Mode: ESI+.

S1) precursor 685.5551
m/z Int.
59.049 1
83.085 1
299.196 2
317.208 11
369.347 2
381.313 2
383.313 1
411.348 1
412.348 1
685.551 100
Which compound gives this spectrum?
C45H74NaO3+; most likely C45H74O3 as [M+Na]+. No structure assigned. Likely class: Steroids and steroid derivatives. Confidence 0.80.
Peak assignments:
- 685.551: C45H74NaO3+ precursor
- 299.196: C18H28NaO2+
- 83.085: C6H11+
- 59.049: C3H7O+

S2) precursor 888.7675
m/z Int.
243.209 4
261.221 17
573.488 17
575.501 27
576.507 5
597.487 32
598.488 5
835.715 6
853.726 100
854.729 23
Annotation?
C55H102NO7+; most likely C55H98O7 as [M+NH4]+. No structure assigned. Likely class: Glycerolipids. Confidence 0.97.
Peak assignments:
- 853.726: C55H97O6+
- 835.715: C55H95O5+
- 575.501: C37H67O4+
- 573.488: C37H65O4+
- 261.221: C18H29O+
- 243.209: C18H27+

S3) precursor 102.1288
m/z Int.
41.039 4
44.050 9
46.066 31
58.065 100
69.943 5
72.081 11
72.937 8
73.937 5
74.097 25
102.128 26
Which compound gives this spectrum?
[M+H]+ of C6H15N, probably Triethylamine, CCN(CC)CC. Likely class: Organonitrogen compounds. Confidence 0.80.
Structure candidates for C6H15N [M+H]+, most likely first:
- Triethylamine, CCN(CC)CC (80%)
- none of these (20%)
Peak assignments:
- 102.128: C6H16N+ precursor
- 74.097: C4H12N+
- 72.081: C4H10N+
- 58.065: C3H8N+
- 46.066: C2H8N+
- 44.050: C2H6N+
- 41.039: C3H5+

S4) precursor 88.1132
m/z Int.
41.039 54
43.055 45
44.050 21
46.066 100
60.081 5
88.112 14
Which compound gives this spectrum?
C5H14N+; most likely C5H13N as [M+H]+. No structure assigned. Likely class: Organonitrogen compounds. Confidence 0.89.
Structure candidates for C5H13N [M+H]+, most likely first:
- N-ethylpropan-1-amine, CCCNCC (16%)
- N,N-dimethylpropan-1-amine, CCCN(C)C (8%)
- N-ethylpropan-2-amine, CCNC(C)C (4%)
- methanidyl-methyl-propan-2-ylazanium, [CH2-][NH+](C)C(C)C (3%)
- none of these (69%)
Peak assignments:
- 88.112: C5H14N+ precursor
- 60.081: C3H10N+
- 46.066: C2H8N+
- 44.050: C2H6N+
- 43.055: C3H7+
- 41.039: C3H5+

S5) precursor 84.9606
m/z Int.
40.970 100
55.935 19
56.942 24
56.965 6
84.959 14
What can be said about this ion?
Reads as inorganic or metal-containing ion. Confidence 0.80.

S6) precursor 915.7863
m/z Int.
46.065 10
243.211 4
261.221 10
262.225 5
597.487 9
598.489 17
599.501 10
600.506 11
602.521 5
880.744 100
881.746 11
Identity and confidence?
Composition C57H104NO7+; not identified further. Likely class: Glycerolipids. What was isolated is the M+1 isotope of that ion. Confidence 0.95.

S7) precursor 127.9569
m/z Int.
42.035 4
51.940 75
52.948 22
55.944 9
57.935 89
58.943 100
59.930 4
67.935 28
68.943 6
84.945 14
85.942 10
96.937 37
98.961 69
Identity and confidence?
Reads as inorganic or metal-containing ion. Confidence 0.80.

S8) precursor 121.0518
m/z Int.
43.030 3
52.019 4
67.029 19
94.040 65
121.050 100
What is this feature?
[M+H]+ of C5H4N4, probably Purine, c1ncc2nc[nH]c2n1. Confidence 0.86.
Structure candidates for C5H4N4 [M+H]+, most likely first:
- Purine, c1ncc2nc[nH]c2n1 (86%)
- none of these (14%)
Peak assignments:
- 121.050: C5H5N4+ precursor
- 94.040: C4H4N3+
- 67.029: C3H3N2+
- 52.019: C3H2N+

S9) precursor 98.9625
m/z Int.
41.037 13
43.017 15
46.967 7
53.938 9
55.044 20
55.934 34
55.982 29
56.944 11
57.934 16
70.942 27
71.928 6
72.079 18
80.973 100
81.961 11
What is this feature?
Reads as inorganic or metal-containing ion. Confidence 0.80.

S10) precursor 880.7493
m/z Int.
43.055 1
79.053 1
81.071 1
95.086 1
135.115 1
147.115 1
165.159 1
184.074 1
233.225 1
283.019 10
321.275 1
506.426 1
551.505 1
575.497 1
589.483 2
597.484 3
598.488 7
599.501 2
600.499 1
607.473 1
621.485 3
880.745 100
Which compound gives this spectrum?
Best ion formula, uncertain: C57H99O6+. What was isolated is the M+1 isotope of that ion.

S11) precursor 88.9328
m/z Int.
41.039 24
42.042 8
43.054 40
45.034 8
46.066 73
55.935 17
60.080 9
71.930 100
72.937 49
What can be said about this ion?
Reads as iron adduct ion (FeHO2+). Confidence 0.97.

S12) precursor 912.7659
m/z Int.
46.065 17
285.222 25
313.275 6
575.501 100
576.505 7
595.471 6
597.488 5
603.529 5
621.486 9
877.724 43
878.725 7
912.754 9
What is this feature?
Best ion formula, uncertain: C57H102NO7+.
Peak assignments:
- 912.754: C57H102NO7+ precursor
- 877.724: C57H97O6+
- 603.529: C39H71O4+
- 597.488: C39H65O4+
- 595.471: C39H63O4+
- 575.501: C37H67O4+
- 313.275: C19H37O3+
- 285.222: C20H29O+

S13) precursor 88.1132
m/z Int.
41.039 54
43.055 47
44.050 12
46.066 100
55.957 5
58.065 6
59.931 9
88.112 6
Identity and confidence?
C5H14N+; most likely C5H13N as [M+H]+. No structure assigned. Likely class: Organonitrogen compounds. Confidence 0.89.
Structure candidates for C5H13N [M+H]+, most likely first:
- N-ethylpropan-1-amine, CCCNCC (16%)
- N,N-dimethylpropan-1-amine, CCCN(C)C (8%)
- N-ethylpropan-2-amine, CCNC(C)C (4%)
- methanidyl-methyl-propan-2-ylazanium, [CH2-][NH+](C)C(C)C (3%)
- none of these (69%)
Peak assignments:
- 88.112: C5H14N+ precursor
- 58.065: C3H8N+
- 46.066: C2H8N+
- 44.050: C2H6N+
- 43.055: C3H7+
- 41.039: C3H5+

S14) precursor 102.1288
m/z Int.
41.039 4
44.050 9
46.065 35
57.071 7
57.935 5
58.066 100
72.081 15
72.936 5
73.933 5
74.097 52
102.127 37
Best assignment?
[M+H]+ of C6H15N, probably Triethylamine, CCN(CC)CC. Likely class: Organonitrogen compounds. Confidence 0.80.
Structure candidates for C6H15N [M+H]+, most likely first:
- Triethylamine, CCN(CC)CC (80%)
- none of these (20%)
Peak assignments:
- 102.127: C6H16N+ precursor
- 74.097: C4H12N+
- 72.081: C4H10N+
- 58.066: C3H8N+
- 57.071: C4H9+
- 46.065: C2H8N+
- 44.050: C2H6N+
- 41.039: C3H5+

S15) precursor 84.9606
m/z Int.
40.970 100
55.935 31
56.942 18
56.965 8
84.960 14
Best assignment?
Reads as inorganic or metal-containing ion. Confidence 0.80.

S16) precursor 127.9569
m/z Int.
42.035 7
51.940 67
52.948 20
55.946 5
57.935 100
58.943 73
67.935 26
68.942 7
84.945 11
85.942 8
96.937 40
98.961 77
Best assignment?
Reads as inorganic or metal-containing ion. Confidence 0.80.

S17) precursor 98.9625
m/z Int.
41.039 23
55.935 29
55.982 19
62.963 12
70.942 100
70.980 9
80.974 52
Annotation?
Reads as inorganic or metal-containing ion. Confidence 0.80.

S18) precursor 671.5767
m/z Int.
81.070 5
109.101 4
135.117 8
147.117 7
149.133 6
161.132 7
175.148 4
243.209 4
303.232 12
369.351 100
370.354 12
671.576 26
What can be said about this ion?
Likely the lipid CE 20:5 (C47H74O2, [M+H]+). Confidence 0.72.
Peak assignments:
- 671.576: C47H75O2+ precursor
- 369.351: C27H45+
- 303.232: C20H31O2+
- 243.209: C18H27+
- 175.148: C13H19+
- 161.132: C12H17+
- 149.133: C11H17+
- 147.117: C11H15+
- 135.117: C10H15+
- 109.101: C8H13+
- 81.070: C6H9+

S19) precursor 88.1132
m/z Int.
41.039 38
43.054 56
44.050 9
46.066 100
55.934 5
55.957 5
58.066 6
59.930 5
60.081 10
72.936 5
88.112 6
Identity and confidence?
C5H14N+; most likely C5H13N as [M+H]+. No structure assigned. Likely class: Organonitrogen compounds. Confidence 0.89.
Structure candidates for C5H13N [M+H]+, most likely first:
- N-ethylpropan-1-amine, CCCNCC (16%)
- N,N-dimethylpropan-1-amine, CCCN(C)C (8%)
- N-ethylpropan-2-amine, CCNC(C)C (4%)
- methanidyl-methyl-propan-2-ylazanium, [CH2-][NH+](C)C(C)C (3%)
- none of these (69%)
Peak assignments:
- 88.112: C5H14N+ precursor
- 60.081: C3H10N+
- 58.066: C3H8N+
- 46.066: C2H8N+
- 44.050: C2H6N+
- 43.054: C3H7+
- 41.039: C3H5+

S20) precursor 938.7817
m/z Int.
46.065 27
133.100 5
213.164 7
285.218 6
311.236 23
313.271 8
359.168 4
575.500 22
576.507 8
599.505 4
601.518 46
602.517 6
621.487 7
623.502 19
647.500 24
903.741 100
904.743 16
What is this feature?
Best ion formula, uncertain: C59H104NO7+. Confidence 0.56.
Peak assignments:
- 903.741: C59H99O6+
- 623.502: C41H67O4+
- 621.487: C41H65O4+
- 602.517: C38H68NO4+
- 601.518: C39H69O4+
- 599.505: C39H67O4+
- 575.500: C37H67O4+
- 313.271: C19H37O3+
- 311.236: C22H31O+
- 285.218: C20H29O+
- 213.164: C16H21+
- 133.100: C10H13+

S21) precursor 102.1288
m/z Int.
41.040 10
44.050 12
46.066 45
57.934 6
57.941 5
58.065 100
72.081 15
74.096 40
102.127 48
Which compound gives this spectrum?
[M+H]+ of C6H15N, probably Triethylamine, CCN(CC)CC. Likely class: Organonitrogen compounds. Confidence 0.80.
Structure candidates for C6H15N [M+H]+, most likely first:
- Triethylamine, CCN(CC)CC (80%)
- none of these (20%)
Peak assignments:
- 102.127: C6H16N+ precursor
- 74.096: C4H12N+
- 72.081: C4H10N+
- 58.065: C3H8N+
- 46.066: C2H8N+
- 44.050: C2H6N+
- 41.040: C3H5+

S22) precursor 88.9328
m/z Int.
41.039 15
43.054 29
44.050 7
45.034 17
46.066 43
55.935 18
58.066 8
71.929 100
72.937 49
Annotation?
Reads as iron adduct ion (FeHO2+). Confidence 0.97.

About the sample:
Organism or sample type: Homo sapiens
Mass spectrometer: 6545 Q-TOF LC/MS
Sample metadata: dose: 25 uL injection
Title: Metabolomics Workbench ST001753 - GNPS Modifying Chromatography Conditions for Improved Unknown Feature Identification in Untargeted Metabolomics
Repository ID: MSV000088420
